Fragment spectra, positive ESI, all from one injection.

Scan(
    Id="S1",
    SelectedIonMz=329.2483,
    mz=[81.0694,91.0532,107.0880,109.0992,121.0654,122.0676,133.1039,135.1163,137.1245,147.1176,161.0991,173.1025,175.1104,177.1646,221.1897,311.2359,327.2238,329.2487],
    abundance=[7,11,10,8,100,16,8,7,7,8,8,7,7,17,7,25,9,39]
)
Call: Best ion formula, uncertain: C22H33O2+. Confidence 0.85. Retention 319 s.
Peak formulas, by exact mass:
- 81.0694 = C6H9+
- 121.0654 = C8H9O+
- 135.1163 = C10H15+
- 147.1176 = C11H15+
- 177.1646 = C13H21+
- 221.1897 = C15H25O+
- 311.2359 = C22H31O+ (H2O lost)
- 329.2487 = precursor
Candidates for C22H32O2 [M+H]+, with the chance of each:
- COc1ccc(CC=C(C)CCC=C(C)CCC2OC2(C)C)cc1 0.07
- CC12C=CC(=O)C=C1CCC1C2CCC2(C)C(CCCO)CCC12 0.06
- COc1ccccc1CC=C(C)CCC=C(C)CCC1OC1(C)C 0.05
- something else 0.82

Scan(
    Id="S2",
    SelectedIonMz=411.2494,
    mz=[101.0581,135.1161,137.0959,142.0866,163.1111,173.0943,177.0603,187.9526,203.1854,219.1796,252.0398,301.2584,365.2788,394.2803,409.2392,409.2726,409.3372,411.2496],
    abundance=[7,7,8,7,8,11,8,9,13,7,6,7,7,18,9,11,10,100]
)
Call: Best ion formula, uncertain: C24H36NaO4+. A better scan would help confirm this. Retention 309 s.

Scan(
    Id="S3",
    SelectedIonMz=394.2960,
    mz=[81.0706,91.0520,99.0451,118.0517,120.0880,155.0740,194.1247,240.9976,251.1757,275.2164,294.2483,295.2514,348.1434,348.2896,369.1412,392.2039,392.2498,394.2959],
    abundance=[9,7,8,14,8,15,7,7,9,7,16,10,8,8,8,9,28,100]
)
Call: Best ion formula, uncertain: C23H40NO4+. A better scan would help confirm this. Retention 319 s.

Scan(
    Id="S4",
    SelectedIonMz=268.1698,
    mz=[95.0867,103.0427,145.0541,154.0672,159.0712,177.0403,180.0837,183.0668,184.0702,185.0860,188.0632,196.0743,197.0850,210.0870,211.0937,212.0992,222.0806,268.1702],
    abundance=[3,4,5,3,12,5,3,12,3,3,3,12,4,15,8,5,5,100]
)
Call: Ion formula C18H22NO+; adduct and structure open. A better scan would help confirm this. Retention 309 s.

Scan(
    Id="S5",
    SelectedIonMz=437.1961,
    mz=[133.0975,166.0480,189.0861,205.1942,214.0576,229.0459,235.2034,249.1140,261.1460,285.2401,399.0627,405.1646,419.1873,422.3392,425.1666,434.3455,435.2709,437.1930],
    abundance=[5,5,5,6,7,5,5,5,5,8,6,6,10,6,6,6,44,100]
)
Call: Best ion formula, uncertain: C24H30NaO6+. A better scan would help confirm this. Retention 313 s.

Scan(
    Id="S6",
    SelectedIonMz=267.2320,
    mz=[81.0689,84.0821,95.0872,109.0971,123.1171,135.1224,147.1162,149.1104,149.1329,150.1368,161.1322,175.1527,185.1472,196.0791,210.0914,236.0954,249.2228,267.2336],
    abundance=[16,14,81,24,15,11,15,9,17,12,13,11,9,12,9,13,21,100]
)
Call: Losses from the precursor: H2O to 249.2228. Small ions: 149.1329 C11H17+, 123.1171 C9H15+. No confident formula. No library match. Retention 313 s.

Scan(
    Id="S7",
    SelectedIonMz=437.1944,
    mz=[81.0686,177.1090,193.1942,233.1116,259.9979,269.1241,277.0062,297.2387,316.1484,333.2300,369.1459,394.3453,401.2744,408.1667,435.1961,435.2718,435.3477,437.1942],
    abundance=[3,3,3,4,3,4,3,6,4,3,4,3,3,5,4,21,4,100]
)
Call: Best ion formula, uncertain: C24H30NaO6+. A better scan would help confirm this. Retention 312 s.

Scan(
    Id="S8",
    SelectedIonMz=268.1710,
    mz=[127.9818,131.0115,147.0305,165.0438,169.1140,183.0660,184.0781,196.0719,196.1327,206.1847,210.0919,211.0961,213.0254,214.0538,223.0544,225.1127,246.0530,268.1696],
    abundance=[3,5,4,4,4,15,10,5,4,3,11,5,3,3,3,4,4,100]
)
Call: Ion formula C18H22NO+; adduct and structure open. A better scan would help confirm this. Retention 307 s.

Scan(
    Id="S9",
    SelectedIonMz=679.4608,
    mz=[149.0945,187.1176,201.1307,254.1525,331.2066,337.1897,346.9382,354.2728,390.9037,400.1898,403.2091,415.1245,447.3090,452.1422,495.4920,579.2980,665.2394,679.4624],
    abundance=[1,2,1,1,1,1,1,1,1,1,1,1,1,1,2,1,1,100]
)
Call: Best ion formula, uncertain: C33H68NaO12+. This ion alone may not settle the call. Retention 319 s.

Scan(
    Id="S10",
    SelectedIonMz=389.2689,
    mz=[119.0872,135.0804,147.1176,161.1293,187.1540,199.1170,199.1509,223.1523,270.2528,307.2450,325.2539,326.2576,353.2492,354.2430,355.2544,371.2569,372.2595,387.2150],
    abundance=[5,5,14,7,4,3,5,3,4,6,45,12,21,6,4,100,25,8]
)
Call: Ion formula C24H37O4+; adduct and structure open. A better scan would help confirm this. Confidence 0.96. Retention 309 s.
Peak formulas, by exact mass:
- 135.0804 = C9H11O+
- 147.1176 = C11H15+
- 325.2539 = C23H33O+ (CH2O2 + H2O lost)
- 353.2492 = C24H33O2+ (2 H2O lost)
- 371.2569 = C24H35O3+ (H2O lost)
Candidates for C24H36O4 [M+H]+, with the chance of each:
- 3,12-Diketocholanic acid, CC(CCC(=O)O)C1CCC2C3CCC4CC(=O)CCC4(C)C3CC(=O)C12C 0.18
- 3,11-Dioxo-5beta-cholan-24-oic Acid, CC(CCC(=O)O)C1CCC2C3CCC4CC(=O)CCC4(C)C3C(=O)CC12C 0.08
- 9(11),(5beta)-Cholenic acid-3alpha-ol-12-one, CC(CCC(=O)O)C1CCC2C3CCC4CC(O)CCC4(C)C3=CC(=O)C12C 0.07
- something else 0.67

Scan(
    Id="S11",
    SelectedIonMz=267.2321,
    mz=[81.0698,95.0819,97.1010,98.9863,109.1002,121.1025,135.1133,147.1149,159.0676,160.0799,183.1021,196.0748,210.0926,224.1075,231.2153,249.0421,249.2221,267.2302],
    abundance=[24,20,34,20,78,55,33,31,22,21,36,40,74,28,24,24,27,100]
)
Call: Best ion formula, uncertain: C17H31O2+. Some main peaks are unassigned, so the spectrum may be mixed. Retention 311 s.

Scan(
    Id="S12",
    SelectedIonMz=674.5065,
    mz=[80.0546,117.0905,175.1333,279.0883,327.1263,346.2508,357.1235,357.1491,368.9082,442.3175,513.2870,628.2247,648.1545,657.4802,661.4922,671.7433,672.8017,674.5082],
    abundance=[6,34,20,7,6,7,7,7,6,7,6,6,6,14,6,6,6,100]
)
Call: Best ion formula, uncertain: C33H72NO12+. A better scan would help confirm this. Retention 318 s.

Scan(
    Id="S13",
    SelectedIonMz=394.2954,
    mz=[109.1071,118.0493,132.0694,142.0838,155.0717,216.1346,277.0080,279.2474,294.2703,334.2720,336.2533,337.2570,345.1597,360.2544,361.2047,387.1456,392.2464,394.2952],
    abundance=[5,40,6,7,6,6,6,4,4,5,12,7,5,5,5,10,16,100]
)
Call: Best ion formula, uncertain: C23H40NO4+. Retention 318 s.

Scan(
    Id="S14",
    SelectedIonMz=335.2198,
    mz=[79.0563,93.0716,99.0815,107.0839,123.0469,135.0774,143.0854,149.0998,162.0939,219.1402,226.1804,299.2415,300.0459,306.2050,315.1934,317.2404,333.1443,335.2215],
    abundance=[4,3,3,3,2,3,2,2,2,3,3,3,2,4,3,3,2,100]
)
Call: Best ion formula, uncertain: C18H32NaO4+. A better scan would help confirm this. Retention 314 s.

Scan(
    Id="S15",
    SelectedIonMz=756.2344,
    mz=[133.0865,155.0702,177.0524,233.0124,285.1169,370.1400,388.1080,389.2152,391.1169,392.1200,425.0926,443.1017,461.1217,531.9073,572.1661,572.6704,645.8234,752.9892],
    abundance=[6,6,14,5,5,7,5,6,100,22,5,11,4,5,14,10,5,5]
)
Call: Best ion formula, uncertain: C33H42NO19+. Confidence 0.58. Retention 306 s.
Peak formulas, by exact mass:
- 133.0865 = C6H13O3+
- 155.0702 = C8H11O3+
- 285.1169 = C10H21O9+
- 388.1080 = C12H22NO13+
- 391.1169 = C23H19O6+
- 425.0926 = C15H21O14+
- 443.1017 = C15H23O15+
- 572.1661 = C32H28O10+•

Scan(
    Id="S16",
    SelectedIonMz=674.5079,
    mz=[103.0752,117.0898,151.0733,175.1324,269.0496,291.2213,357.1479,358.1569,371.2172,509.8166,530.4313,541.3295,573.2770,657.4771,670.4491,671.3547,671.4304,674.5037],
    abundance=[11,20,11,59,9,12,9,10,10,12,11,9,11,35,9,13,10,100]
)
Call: Best ion formula, uncertain: C33H72NO12+. A better scan would help confirm this. Retention 320 s.

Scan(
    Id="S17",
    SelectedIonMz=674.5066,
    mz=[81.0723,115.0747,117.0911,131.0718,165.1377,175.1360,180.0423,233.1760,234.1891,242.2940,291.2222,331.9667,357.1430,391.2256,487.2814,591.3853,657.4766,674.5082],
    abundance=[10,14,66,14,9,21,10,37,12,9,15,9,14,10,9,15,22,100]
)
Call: Best ion formula, uncertain: C33H72NO12+. A better scan would help confirm this. Retention 319 s.

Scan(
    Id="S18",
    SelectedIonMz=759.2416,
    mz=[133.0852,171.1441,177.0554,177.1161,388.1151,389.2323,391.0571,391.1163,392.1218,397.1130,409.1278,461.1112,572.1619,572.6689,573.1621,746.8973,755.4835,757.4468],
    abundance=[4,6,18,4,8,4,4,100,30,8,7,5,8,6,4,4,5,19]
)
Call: Ion formula C42H40NaO12+; adduct and structure open. A better scan would help confirm this. Confidence 0.97. Retention 303 s.
Peak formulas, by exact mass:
- 177.0554 = C10H9O3+
- 461.1112 = C22H21O11+

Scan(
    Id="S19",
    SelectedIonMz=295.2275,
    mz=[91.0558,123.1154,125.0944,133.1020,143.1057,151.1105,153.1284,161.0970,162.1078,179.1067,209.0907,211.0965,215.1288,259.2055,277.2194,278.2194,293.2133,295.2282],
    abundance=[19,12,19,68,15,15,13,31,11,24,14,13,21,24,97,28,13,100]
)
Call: Best ion formula, uncertain: C18H31O3+. Retention 316 s.

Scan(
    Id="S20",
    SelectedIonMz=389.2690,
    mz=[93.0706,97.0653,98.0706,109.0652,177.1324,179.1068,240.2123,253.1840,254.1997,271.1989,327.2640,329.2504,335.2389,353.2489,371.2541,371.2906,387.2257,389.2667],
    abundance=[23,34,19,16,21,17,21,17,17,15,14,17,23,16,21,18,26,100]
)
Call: Ion formula C24H37O4+; adduct and structure open. Retention 297 s.

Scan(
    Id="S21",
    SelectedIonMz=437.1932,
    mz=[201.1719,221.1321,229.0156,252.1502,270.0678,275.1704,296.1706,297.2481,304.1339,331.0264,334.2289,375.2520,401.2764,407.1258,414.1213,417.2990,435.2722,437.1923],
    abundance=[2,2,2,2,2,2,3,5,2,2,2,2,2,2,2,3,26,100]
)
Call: Best ion formula, uncertain: C24H30NaO6+. A better scan would help confirm this. Retention 311 s.

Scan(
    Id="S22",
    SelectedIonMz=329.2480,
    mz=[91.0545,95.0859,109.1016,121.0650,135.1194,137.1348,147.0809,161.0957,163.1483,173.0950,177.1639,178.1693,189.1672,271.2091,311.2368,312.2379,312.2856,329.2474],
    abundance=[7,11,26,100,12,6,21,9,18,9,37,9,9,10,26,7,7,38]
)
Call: Likely formula C22H32O2 ([M+H]+, ion C22H33O2+). Class: Steroids and steroid derivatives. Confidence 0.82. Retention 318 s.
Peak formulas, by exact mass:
- 91.0545 = C7H7+
- 95.0859 = C7H11+
- 109.1016 = C8H13+
- 121.0650 = C8H9O+
- 147.0809 = C10H11O+
- 161.0957 = C11H13O+
- 163.1483 = C12H19+
- 177.1639 = C13H21+
- 311.2368 = C22H31O+ (H2O lost)
- 329.2474 = precursor
Candidates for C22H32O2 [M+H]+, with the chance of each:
- CC(CO)C1CCC2C3CCC4=CC(=O)C=CC4(C)C3CCC12C 0.17
- CCCC1(O)CCC2C3CCc4cc(OC)ccc4C3CCC21C 0.10
- CCC1(C)CC(O)C2(C)CCC3c4ccc(OC)cc4CCC3C12 0.03
- something else 0.70

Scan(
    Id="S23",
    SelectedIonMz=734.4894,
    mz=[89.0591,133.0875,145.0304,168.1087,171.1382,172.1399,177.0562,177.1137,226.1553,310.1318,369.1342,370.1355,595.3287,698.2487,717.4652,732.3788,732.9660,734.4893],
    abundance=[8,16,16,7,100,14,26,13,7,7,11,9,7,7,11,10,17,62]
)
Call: Best ion formula, uncertain: C34H72NO15+. A better scan would help confirm this. Retention 303 s.

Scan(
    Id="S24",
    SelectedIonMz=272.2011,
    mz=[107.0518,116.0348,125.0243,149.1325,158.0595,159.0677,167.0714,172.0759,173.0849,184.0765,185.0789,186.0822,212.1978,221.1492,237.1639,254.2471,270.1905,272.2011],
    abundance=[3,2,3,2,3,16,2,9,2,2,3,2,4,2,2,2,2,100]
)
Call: Tentatively 2-Nonylquinolin-4(1h)-One, CCCCCCCCCc1cc(=O)c2ccccc2[nH]1 (C18H25NO, [M+H]+). Class: Quinolines and derivatives. Confidence 0.56. Retention 319 s.
Peak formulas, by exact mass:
- 149.1325 = C11H17+
- 158.0595 = C10H8NO+
- 159.0677 = C10H9NO+•
- 172.0759 = C11H10NO+
- 237.1639 = C18H21+ (H2O + NH3 lost)
- 272.2011 = precursor
Candidates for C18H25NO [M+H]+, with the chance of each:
- 2-Nonylquinolin-4(1h)-One, CCCCCCCCCc1cc(=O)c2ccccc2[nH]1 0.56
- something else 0.44

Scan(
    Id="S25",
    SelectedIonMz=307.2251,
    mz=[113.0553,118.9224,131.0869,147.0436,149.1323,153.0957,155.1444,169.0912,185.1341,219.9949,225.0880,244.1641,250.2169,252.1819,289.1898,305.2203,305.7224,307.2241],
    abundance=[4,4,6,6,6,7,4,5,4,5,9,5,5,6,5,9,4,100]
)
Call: Ion formula C17H32NaO3+; adduct and structure open. This ion alone may not settle the call. Retention 312 s.

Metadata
Species: Homo sapiens
Instrument: maXis impact HD
This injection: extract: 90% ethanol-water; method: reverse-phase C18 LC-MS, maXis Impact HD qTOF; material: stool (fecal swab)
Title: American Gut Phase 1 - Metabolomics
